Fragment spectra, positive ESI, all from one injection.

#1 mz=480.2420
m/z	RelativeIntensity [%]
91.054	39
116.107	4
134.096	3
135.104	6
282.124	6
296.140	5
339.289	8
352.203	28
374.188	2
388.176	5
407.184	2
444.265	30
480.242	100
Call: Neutral losses: HCl to 444.265. Small ions: 134.096 C9H12N+, 116.107 C6H14NO+, 91.054 C7H7+. Often a marker: 91.054 (benzyl or tropylium); isomers are possible. RT = 5.1 min

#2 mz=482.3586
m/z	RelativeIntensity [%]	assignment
86.096	9	C5H12N+
91.054	82	C7H7+
104.107	100	C5H14NO+
116.107	9	C6H14NO+
124.999	6	C2H6O4P+
134.096	6	C9H12N+
135.104	14	C9H13N+•
184.073	13	C5H15NO4P+
282.125	7
284.120	7
296.140	5
298.135	4
352.203	32
354.200	32
390.174	10
444.265	36
446.263	40
482.357	24	C24H53NO6P+ precursor
Call: C24H53NO6P+; most likely C24H52NO6P as [M+H]+. No structure assigned. Class: Glycerophospholipids. Confidence 0.96. RT = 5.2 min

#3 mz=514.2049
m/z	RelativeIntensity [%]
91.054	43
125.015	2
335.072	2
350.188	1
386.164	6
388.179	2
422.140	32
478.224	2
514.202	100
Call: Small ions: 91.054 C7H7+. Often a marker: 91.054 (benzyl or tropylium); isomers are possible. Tentative formulas, best first: C20H37NO12P+ (score 0.09, explains 89%). RT = 5.2 min

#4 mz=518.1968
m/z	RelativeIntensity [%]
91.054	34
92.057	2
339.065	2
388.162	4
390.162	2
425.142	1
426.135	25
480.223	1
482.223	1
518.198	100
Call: Tentative formulas, best first: C21H32N3O12+ (score 0.57, explains 90%). The first would be C21H31N3O12 as [M+H]+. Under C21H32N3O12+: assigned ions: 426.135 C14H24N3O12+, 339.065 C10H15N2O11+, 91.054 C7H7+. RT = 5.2 min

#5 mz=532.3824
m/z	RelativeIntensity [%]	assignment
86.096	11
89.060	43
91.054	100	C7H7+
104.107	90
116.107	10
119.086	12	C9H11+
121.064	10	C8H9O+
133.086	18
146.981	11
150.068	39	C9H10O2+•
165.091	13	C10H13O2+
204.819	7
220.056	7
233.189	12	C16H25O+
277.216	37	C18H29O2+
327.290	15
362.173	8
384.112	11
403.233	14	C20H35O8+
473.263	49
496.238	14
Call: Tentative composition C28H54NO8+. Class: Benzene and substituted derivatives. Confidence 0.83. RT = 5.3 min

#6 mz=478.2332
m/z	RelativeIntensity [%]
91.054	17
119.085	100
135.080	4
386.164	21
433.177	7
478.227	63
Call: Small ions: 119.085 C9H11+, 91.054 C7H7+. Often a marker: 91.054 (benzyl or tropylium); isomers are possible. RT = 5.3 min

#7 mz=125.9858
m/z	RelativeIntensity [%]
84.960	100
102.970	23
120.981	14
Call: Reads as calcium adduct ion (CaC3H4NO2+). Confidence 0.65. RT = 5.4 min

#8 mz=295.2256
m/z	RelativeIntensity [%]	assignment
79.054	19	C6H7+
81.034	17	C5H5O+
81.070	27	C6H9+
83.049	10	C5H7O+
91.054	10	C7H7+
93.070	30	C7H9+
95.049	27	C6H7O+
95.085	15	C7H11+
105.070	18	C8H9+
107.085	24	C8H11+
109.101	11	C8H13+
119.085	9	C9H11+
121.101	13	C9H13+
125.096	10	C8H13O+
133.101	19	C10H13+
135.117	11	C10H15+
147.117	14	C11H15+
149.132	12	C11H17+
151.111	39	C10H15O+
161.132	20	C12H17+
241.195	10	C18H25+
277.215	100	C18H29O2+
Call: A weak lead: FA 18:3;O, C18H30O3, [M+H]+. Confidence 0.55. RT = 5.4 min

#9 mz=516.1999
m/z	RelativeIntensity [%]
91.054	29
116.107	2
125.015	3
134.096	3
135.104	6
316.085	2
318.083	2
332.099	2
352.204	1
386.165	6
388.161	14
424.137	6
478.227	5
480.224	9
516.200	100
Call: Neutral losses: HCl to 480.224. Small ions: 134.096 C9H12N+, 116.107 C6H14NO+, 91.054 C7H7+. Often a marker: 91.054 (benzyl or tropylium); isomers are possible. RT = 5.4 min

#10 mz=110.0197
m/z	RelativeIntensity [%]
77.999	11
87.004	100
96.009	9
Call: Reads as magnesium adduct ion (MgC2H4N3O+). This scan alone may not settle the call. Confidence 0.90. RT = 5.4 min

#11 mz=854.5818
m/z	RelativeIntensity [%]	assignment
85.101	20	C6H13+
87.044	36	C4H7O2+
89.060	100	C4H9O2+
117.091	3
121.064	12	C8H9O+
131.070	12	C6H11O3+
133.086	63	C6H13O3+
135.080	4	C9H11O+
147.080	10	C10H11O+
149.096	5	C10H13O+
163.111	6	C11H15O+
165.091	5	C10H13O2+
175.097	6	C8H15O4+
177.112	16	C8H17O4+
193.123	3
247.205	24	C17H27O+
291.231	23	C19H31O2+
854.584	4	C43H84NO15+ precursor
Call: Tentatively CCCCCCCCCc1ccc(OCCOCCOCCOCCOCCOCCOCCOCCOCCOCCOCCOCCOCCOCCO)cc1 or a related isomer (C43H80O15, [M+NH4]+). Confidence 0.52. RT = 5.5 min.
Candidates for C43H80O15 [M+NH4]+, with the chance of each: CCCCCCCCCc1ccc(OCCOCCOCCOCCOCCOCCOCCOCCOCCOCCOCCOCCOCCOCCO)cc1 (33%); CCC(C)CCC(CC)c1ccc(OCCOCCOCCOCCOCCOCCOCCOCCOCCOCCOCCOCCOCCOCCO)cc1 (6%); CCCCCCC(C)(C)c1ccc(OCCOCCOCCOCCOCCOCCOCCOCCOCCOCCOCCOCCOCCOCCO)cc1 (4%); something else (57%)

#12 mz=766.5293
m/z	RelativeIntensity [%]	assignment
85.101	19	C6H13+
87.044	27	C4H7O2+
89.060	100	C4H9O2+
121.065	15	C8H9O+
131.070	10	C6H11O3+
133.086	71	C6H13O3+
135.081	4
147.080	10	C10H11O+
149.096	5	C10H13O+
163.111	5	C11H15O+
165.091	8	C10H13O2+
175.096	6	C8H15O4+
177.112	18	C8H17O4+
191.107	4	C12H15O2+
193.122	4
247.205	25	C17H27O+
273.220	4	C19H29O+
291.231	36	C19H31O2+
335.257	4
749.501	4	C39H73O13+
766.526	6	C39H76NO13+ precursor
Call: Tentatively CCCCCCCCCc1ccc(OCCOCCOCCOCCOCCOCCOCCOCCOCCOCCOCCOCCO)cc1 or a related isomer (C39H72O13, [M+NH4]+). Confidence 0.52. RT = 5.5 min.
Candidates for C39H72O13 [M+NH4]+, with the chance of each: CCCCCCCCCc1ccc(OCCOCCOCCOCCOCCOCCOCCOCCOCCOCCOCCOCCO)cc1 (33%); CCCCCCC(C)(C)c1ccc(OCCOCCOCCOCCOCCOCCOCCOCCOCCOCCOCCOCCO)cc1 (4%); something else (63%)

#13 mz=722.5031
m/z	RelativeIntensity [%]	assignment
85.101	19	C6H13+
87.044	29	C4H7O2+
89.060	100	C4H9O2+
121.065	16	C8H9O+
131.070	10	C6H11O3+
133.086	67	C6H13O3+
135.081	3
147.080	13	C10H11O+
149.096	7	C10H13O+
163.112	5	C11H15O+
165.091	8	C10H13O2+
175.096	5	C8H15O4+
177.112	18	C8H17O4+
191.107	4
235.133	3
247.205	25	C17H27O+
273.221	4
289.250	3
291.231	35	C19H31O2+
335.258	6	C21H35O3+
705.475	5	C37H69O12+
722.503	5	C37H72NO12+ precursor
Call: Tentatively CCCCCCCCCc1ccc(OCCOCCOCCOCCOCCOCCOCCOCCOCCOCCOCCO)cc1 or a related isomer (C37H68O12, [M+NH4]+). Class: Phenol ethers. Confidence 0.52. RT = 5.5 min.
Candidates for C37H68O12 [M+NH4]+, with the chance of each: CCCCCCCCCc1ccc(OCCOCCOCCOCCOCCOCCOCCOCCOCCOCCOCCO)cc1 (37%); CCCCCCC(C)(C)c1ccc(OCCOCCOCCOCCOCCOCCOCCOCCOCCOCCOCCO)cc1 (11%); CCC(C)CCC(CC)c1ccc(OCCOCCOCCOCCOCCOCCOCCOCCOCCOCCOCCO)cc1 (6%); something else (46%)

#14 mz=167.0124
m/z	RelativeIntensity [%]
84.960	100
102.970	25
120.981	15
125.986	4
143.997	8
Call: Reads as inorganic or metal-containing ion. Confidence 0.80. RT = 5.6 min

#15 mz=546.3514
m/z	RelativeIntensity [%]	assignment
85.101	21	C6H13+
86.096	14	C5H12N+
87.044	9	C4H7O2+
89.060	85
93.070	3
104.107	100	C5H14NO+
121.065	31	C8H9O+
133.086	60
146.981	16	C2H5NaO4P+
147.080	10	C10H11O+
149.096	4
165.091	18	C10H13O2+
177.112	16
209.117	9	C12H17O3+
247.205	25	C17H27O+
291.231	33	C19H31O2+
335.257	7
341.305	9	C21H41O3+
403.232	17
487.279	56	C23H45NaO7P+
529.373	17
546.347	16	C26H54NNaO7P+ precursor
Call: A weak lead: LPC 18:0, C26H54NO7P, [M+Na]+. Confidence 0.61. RT = 5.6 min

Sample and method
Organism: Homo sapiens
MS platform: Q Exactive
Study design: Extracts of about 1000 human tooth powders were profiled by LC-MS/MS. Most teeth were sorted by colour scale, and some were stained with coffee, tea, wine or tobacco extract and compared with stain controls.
Clinical group: no disease reported
Material: tooth powder
Extract: methanol-water (1:1)
Method: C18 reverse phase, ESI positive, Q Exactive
Dataset: phase2 1000 teeth
MassIVE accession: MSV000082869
